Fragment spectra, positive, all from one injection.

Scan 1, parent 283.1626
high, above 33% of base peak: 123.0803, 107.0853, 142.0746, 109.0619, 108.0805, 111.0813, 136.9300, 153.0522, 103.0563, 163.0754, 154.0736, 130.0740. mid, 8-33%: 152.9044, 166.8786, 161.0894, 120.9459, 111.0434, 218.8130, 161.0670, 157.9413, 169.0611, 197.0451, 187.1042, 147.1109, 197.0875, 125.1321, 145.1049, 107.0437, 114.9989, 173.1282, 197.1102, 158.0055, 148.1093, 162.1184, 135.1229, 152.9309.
Fragments with one fitting formula: 125.1321 C9H17+, 111.0813 C7H11O+. Observed at 1005 s.

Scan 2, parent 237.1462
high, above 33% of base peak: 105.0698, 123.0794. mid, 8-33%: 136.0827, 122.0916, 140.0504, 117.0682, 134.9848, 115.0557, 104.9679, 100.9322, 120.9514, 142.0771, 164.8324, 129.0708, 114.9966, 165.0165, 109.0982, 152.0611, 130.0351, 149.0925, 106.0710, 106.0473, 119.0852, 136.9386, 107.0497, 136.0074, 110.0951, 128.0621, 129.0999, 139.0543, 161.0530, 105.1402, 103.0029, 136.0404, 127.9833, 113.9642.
Best ion formula, uncertain: C12H22NaO3+. Observed at 1024 s.

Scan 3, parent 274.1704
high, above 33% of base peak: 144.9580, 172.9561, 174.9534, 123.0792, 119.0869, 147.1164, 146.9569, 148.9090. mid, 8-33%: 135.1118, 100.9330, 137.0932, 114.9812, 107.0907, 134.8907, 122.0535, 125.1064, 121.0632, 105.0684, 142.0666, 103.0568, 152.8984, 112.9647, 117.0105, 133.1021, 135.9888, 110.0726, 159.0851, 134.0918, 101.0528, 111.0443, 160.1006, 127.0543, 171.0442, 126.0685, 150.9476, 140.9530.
No confident match or formula. Observed at 1040 s.

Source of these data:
Listed for the study as a whole: rat, mouse
Mass spectrometer: 6530 QTOF/MS
Preparation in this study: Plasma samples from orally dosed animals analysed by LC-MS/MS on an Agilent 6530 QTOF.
Run details: time: 1 h; material: plasma
Data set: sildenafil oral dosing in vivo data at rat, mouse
Tags: sildenafil, in vivo, oral dosing, rat, mouse
